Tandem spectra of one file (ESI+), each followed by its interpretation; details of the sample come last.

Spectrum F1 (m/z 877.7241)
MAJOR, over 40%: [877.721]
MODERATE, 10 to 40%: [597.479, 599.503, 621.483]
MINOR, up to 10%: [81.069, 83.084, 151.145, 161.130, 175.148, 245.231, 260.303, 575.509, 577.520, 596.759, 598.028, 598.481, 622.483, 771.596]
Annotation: Best ion formula, uncertain: C55H98NaO6+. Eluted at 1070 s.

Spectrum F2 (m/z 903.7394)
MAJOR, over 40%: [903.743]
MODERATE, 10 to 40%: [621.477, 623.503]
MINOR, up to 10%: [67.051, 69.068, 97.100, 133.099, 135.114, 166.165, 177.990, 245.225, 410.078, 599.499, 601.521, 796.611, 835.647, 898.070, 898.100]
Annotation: Best ion formula, uncertain: C57H100NaO6+. Eluted at 1078 s.

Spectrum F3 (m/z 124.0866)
MAJOR, over 40%: [42.033 [C2H4N+ (C4H6N2 lost)]]
MODERATE, 10 to 40%: [83.060 [C4H7N2+ (C2H3N lost)]]
Annotation: Composition C6H10N3+; not identified further. Eluted at 1084 s.

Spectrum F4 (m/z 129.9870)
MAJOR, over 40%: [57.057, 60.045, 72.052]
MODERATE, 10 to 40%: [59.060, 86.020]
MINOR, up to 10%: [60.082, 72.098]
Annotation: No annotation. Eluted at 1086 s.

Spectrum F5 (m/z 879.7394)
MAJOR, over 40%: [879.742 [precursor]]
MODERATE, 10 to 40%: [597.483 [C37H66NaO4+], 599.503 [C39H67O4+], 601.516]
MINOR, up to 10%: [55.054 [C4H7+], 95.084 [C7H11+], 97.063 [C4H10NaO+], 135.116 [C10H15+], 205.095, 575.503 [C37H67O4+], 577.520 [C37H69O4+], 577.553, 595.470 [C37H64NaO4+], 597.665, 602.516, 623.503, 795.782, 874.965]
Annotation: C55H100NaO6+; most likely C55H100O6 as [M+Na]+. No structure assigned. A better scan would help confirm this. Eluted at 1088 s.

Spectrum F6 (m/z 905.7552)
MAJOR, over 40%: [905.757 [precursor]]
MODERATE, 10 to 40%: [623.501, 625.514 [C39H70NaO4+]]
MINOR, up to 10%: [46.064, 95.083, 263.237 [C18H31O+], 601.515 [C37H70NaO4+], 602.235, 603.537, 603.566 [C38H76NaO3+], 621.485 [C39H66NaO4+], 626.510, 626.655, 642.813, 692.338, 837.651, 891.836, 899.033]
Annotation: Best ion formula, uncertain: C57H102NaO6+. Eluted at 1091 s.

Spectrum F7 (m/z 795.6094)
MAJOR, over 40%: [795.611 [precursor]]
MODERATE, 10 to 40%: [195.098, 513.355, 515.370]
MINOR, up to 10%: [67.052, 81.070 [C6H9+], 83.085 [C6H11+], 90.067, 235.131 [C12H20NaO3+], 301.177 [C17H26NaO3+], 460.286, 491.377, 502.351, 515.700, 516.072, 516.371, 536.696, 623.501]
Annotation: Best ion formula, uncertain: C48H84NaO7+. A better scan would help confirm this. Eluted at 1092 s.

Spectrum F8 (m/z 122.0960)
MAJOR, over 40%: [65.038 [C5H5+ (C3H7N lost)], 77.038 [C6H5+ (C2H7N lost)], 79.053, 92.048, 106.064]
MODERATE, 10 to 40%: [41.038 [C3H5+ (C5H7N lost)], 53.038 [C4H5+ (C4H7N lost)], 66.046, 122.096 [precursor]]
MINOR, up to 10%: [77.054, 77.069, 80.049 [C5H6N+ (C3H6 lost)], 120.079]
Annotation: Composition C8H12N+; not identified further. A better scan would help confirm this. Eluted at 1102 s.

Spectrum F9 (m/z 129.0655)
MAJOR, over 40%: [42.033 [C2H4N+ (C3H5NO2 lost)], 43.016]
MODERATE, 10 to 40%: [59.059 [C2H7N2+ (C3H2O2 lost)]]
Annotation: Composition C5H9N2O2+; not identified further. A better scan would help confirm this. Eluted at 1104 s.

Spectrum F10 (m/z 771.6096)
MAJOR, over 40%: [771.610 [precursor]]
MODERATE, 10 to 40%: [195.099 [C9H16NaO3+], 489.359, 515.369 [C30H52NaO5+], 516.374]
MINOR, up to 10%: [195.133, 195.219, 467.373 [C28H51O5+], 491.951, 513.887, 577.516, 578.349, 599.494, 599.794, 766.778]
Annotation: Best ion formula, uncertain: C46H84NaO7+. Eluted at 1105 s.

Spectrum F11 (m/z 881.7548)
MAJOR, over 40%: [881.756 [precursor]]
MODERATE, 10 to 40%: [599.501, 603.536 [C39H71O4+], 625.512]
MINOR, up to 10%: [137.130, 305.245 [C18H34NaO2+], 329.141, 575.494, 575.875, 577.519 [C37H69O4+], 578.515, 579.533, 600.183, 600.505, 602.284, 876.616, 879.853, 880.235]
Annotation: Best ion formula, uncertain: C55H102NaO6+. Eluted at 1106 s.

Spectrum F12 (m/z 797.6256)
MAJOR, over 40%: [797.628 [precursor]]
MODERATE, 10 to 40%: [195.099 [C9H16NaO3+], 515.372]
MINOR, up to 10%: [58.072, 71.085 [C5H11+], 81.070 [C6H9+], 85.063, 149.133, 265.252 [C18H33O+], 493.387, 513.356 [C30H50NaO5+], 516.375, 517.387, 518.387, 603.530 [C37H72NaO4+ (C11H14O3 lost)], 605.283, 625.516, 626.519]
Annotation: Best ion formula, uncertain: C48H86NaO7+. Eluted at 1111 s.

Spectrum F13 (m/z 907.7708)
MAJOR, over 40%: [907.771 [precursor]]
MODERATE, 10 to 40%: [625.517]
MINOR, up to 10%: [46.065, 55.054 [C4H7+], 67.055 [C5H7+], 83.085 [C6H11+], 107.083, 109.101 [C8H13+], 123.115, 265.251 [C18H33O+], 601.516, 603.530 [C37H72NaO4+], 623.494, 626.239, 626.520, 628.523, 902.433, 902.621]
Annotation: Best ion formula, uncertain: C57H104NaO6+. Eluted at 1114 s.

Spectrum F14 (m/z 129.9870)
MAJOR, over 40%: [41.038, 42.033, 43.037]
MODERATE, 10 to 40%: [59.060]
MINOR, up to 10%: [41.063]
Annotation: No confident match or formula. Eluted at 1126 s.

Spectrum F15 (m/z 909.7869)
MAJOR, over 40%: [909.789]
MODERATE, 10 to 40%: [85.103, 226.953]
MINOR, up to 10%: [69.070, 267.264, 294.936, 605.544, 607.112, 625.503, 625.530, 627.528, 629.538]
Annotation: Composition C59H105O6+; not identified further. A better scan would help confirm this. Eluted at 1129 s.

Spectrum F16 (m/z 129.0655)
MAJOR, over 40%: [59.059 [C2H7N2+ (C3H2O2 lost)], 60.044 [C2H6NO+ (C3H3NO lost)]]
MODERATE, 10 to 40%: [42.032, 87.054, 99.964]
MINOR, up to 10%: [41.989, 46.020, 59.928, 71.048 [C4H7O+ (CH2N2O lost)], 85.995, 91.937, 101.068, 111.091]
Annotation: Best ion formula, uncertain: C5H9N2O2+. A better scan would help confirm this. Eluted at 1130 s.

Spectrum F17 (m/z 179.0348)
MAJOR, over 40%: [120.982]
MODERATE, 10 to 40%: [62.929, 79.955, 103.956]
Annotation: Reads as inorganic or metal-containing ion. Eluted at 1132 s.

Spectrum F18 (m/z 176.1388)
MAJOR, over 40%: [58.065 [C3H8N+ (C4H10N2O2 lost)]]
MODERATE, 10 to 40%: [59.072, 118.086 [C5H12NO2+ (C2H6N2 lost)]]
MINOR, up to 10%: [42.033 [C2H4N+ (C5H14N2O2 lost)], 59.060 [C2H7N2+ (C5H11NO2 lost)]]
Annotation: Best ion formula, uncertain: C7H18N3O2+. The call may need more than this one scan. Eluted at 1132 s.

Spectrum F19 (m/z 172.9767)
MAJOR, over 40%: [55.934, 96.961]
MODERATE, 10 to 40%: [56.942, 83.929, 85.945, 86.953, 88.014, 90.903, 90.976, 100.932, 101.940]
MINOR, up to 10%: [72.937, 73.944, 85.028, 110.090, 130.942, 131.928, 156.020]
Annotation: Reads as inorganic or metal-containing ion. Eluted at 1135 s.

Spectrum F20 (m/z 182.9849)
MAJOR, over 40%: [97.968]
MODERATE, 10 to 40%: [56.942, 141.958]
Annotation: Probably not a sample metabolite as such: iron adduct ion, FeC5H7N2O2+. Eluted at 1138 s.

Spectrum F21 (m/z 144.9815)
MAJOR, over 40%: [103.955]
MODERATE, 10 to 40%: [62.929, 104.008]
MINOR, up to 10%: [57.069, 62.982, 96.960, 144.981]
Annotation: Reads as inorganic or metal-containing ion. Eluted at 1140 s.

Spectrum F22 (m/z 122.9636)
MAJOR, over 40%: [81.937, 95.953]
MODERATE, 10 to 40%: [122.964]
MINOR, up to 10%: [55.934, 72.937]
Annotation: Reads as inorganic or metal-containing ion. Eluted at 1143 s.

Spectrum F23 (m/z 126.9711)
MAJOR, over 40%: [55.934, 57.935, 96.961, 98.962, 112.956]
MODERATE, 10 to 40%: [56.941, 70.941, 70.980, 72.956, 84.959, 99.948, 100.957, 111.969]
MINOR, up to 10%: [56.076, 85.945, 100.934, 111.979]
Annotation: Reads as inorganic or metal-containing ion. Eluted at 1144 s.

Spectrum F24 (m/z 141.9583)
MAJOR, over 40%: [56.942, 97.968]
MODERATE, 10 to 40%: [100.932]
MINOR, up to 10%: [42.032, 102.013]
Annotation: Reads as inorganic or metal-containing ion. Eluted at 1150 s.

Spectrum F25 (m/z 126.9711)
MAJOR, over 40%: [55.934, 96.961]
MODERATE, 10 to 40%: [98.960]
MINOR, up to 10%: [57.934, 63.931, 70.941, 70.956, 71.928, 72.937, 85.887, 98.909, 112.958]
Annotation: Reads as inorganic or metal-containing ion. Eluted at 1171 s.

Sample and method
Sample origin: Aspergillus section Flavi
Mass spectrometer: Agilent Quadrupole Time-of-Flight LC/MS
Preparation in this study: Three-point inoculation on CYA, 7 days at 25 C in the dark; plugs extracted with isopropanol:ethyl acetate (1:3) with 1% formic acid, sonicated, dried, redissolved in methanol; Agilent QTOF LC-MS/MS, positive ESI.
Material: agar culture plugs
Extract: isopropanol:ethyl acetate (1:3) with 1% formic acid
Time: 7 days
Medium: Czapek yeast agar (CYA)
Data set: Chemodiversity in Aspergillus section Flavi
